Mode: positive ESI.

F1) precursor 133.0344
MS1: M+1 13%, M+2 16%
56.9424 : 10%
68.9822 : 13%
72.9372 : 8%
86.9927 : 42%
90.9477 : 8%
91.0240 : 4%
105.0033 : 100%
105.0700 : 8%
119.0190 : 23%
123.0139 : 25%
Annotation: Probably not a sample metabolite as such: magnesium adduct ion, MgC3H9O4+. RT 335 s. CE 60.

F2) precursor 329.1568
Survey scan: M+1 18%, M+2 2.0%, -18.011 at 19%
80.0233 : 22%
95.0465 : 28% C4H8NaO+
123.0417 : 95% C5H8NaO2+
137.0573 : 61% C6H10NaO2+
138.0653 : 24%
181.0838 : 48% C8H14NaO3+
183.0629 : 70% C7H12NaO4+
197.0785 : 61% C8H14NaO4+
255.1205 : 100% C11H20NaO5+ (loss of C3H6O2)
329.1575 : 65% C14H26NaO7+ (precursor)
Annotation: Likely formula C14H26O7 ([M+Na]+, ion C14H26NaO7+). RT 335 s. CE 60.

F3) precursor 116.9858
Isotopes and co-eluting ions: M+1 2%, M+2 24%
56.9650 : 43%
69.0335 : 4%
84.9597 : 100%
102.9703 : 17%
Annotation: Likely inorganic or metal-containing ion. RT 335 s. CE 60.

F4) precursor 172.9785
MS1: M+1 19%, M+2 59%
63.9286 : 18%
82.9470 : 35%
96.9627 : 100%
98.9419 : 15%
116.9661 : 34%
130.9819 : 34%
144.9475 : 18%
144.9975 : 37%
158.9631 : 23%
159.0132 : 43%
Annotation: Likely inorganic or metal-containing ion. RT 336 s. CE 60.

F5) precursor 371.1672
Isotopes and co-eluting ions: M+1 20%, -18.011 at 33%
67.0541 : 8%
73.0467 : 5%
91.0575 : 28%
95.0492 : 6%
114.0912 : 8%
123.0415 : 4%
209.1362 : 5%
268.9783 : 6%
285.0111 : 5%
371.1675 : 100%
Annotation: The ion is C16H28NaO8+. This scan alone may not settle the call. RT 336 s. CE 60.

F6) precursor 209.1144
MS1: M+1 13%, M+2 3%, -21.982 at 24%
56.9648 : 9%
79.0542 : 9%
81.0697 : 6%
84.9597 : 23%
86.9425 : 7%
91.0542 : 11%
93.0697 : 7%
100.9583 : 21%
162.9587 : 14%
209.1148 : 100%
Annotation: Low-mass fragments fit 81.0697 C6H9+. RT 337 s. CE 60.

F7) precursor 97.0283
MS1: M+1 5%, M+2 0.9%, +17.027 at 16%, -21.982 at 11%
53.0024 : 2% C3HO+ (loss of C2H4O)
55.0180 : 2% C3H3O+ (loss of C2H2O)
55.0543 : 2%
64.9273 : 1%
69.0335 : 33% C4H5O+ (loss of CO)
69.0699 : 3%
70.0288 : 2%
71.0127 : 13% C3H3O2+ (loss of C2H2)
79.0543 : 4%
97.0285 : 100% C5H5O2+ (precursor)
Annotation: Likely formula C5H4O2 ([M+H]+, ion C5H5O2+). RT 337 s. CE 60.
Structure candidates for C5H4O2 [M+H]+, most likely first: 4-Pyrone, O=c1ccocc1 0.12; 2,5-dioxabicyclo[4.1.0]hepta-1(6),3-diene, C1=COC2=C(C2)O1 0.05; other 0.83

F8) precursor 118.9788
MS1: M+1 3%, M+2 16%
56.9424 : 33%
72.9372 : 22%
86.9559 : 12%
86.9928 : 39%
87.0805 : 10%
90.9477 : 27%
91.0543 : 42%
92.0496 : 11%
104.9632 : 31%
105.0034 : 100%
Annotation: Neutral losses: C2H4 to 90.9477, C2H6O to 72.9372. RT 337 s. CE 60.

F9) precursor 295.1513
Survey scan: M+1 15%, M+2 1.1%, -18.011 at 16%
81.0698 : 7% C6H9+
84.9596 : 8%
91.0544 : 7% C7H7+
93.0700 : 6% C7H9+
123.0417 : 100% C5H8NaO2+
137.0577 : 11% C6H10NaO2+
181.0836 : 84% C8H14NaO3+
221.1155 : 8% C11H18NaO3+ (loss of C3H6O2)
237.1092 : 11% C11H18NaO4+ (loss of C3H6O)
295.1511 : 43% C14H24NaO5+ (precursor)
Annotation: Ion formula probably C14H24NaO5+. RT 337 s. CE 60.

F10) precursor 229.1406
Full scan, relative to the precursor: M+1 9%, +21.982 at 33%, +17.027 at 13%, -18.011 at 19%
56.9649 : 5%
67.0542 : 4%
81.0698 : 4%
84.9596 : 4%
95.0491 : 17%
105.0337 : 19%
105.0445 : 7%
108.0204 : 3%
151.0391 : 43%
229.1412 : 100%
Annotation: Ion formula probably C10H22NaO4+. RT 337 s. CE 60.

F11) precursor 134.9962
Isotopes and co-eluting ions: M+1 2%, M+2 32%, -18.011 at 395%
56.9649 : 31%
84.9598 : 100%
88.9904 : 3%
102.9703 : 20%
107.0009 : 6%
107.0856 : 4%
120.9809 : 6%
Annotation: Probably not a sample metabolite as such: calcium adduct ion, CaC2H7O4+. RT 338 s. CE 60.

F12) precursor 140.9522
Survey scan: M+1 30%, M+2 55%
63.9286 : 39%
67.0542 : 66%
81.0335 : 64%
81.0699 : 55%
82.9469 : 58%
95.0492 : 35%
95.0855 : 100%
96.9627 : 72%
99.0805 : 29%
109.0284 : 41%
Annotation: Neutral losses: CO2 to 96.9627. RT 338 s. CE 60.

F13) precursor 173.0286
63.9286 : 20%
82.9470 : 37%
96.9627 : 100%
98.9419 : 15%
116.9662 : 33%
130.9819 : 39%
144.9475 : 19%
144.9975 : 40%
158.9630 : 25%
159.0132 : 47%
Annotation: Likely inorganic or metal-containing ion. The spectrum may be mixed. RT 339 s. CE 60.

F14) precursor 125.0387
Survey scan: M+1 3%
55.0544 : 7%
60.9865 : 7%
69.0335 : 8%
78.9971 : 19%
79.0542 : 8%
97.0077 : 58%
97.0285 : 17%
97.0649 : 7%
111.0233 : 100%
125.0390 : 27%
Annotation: Probably not a sample metabolite as such: aluminium adduct ion, AlC2H10O4+. RT 340 s. CE 60.

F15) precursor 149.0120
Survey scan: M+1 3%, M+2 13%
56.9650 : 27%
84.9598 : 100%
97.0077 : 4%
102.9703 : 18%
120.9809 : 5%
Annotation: Probably not a sample metabolite as such: calcium adduct ion, CaC3H9O4+. RT 340 s. CE 60.

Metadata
MS platform: Thermo Q Exactive Orbitrap
Run type: pooled QC
Method: positive mode, data-dependent top5 MS2
This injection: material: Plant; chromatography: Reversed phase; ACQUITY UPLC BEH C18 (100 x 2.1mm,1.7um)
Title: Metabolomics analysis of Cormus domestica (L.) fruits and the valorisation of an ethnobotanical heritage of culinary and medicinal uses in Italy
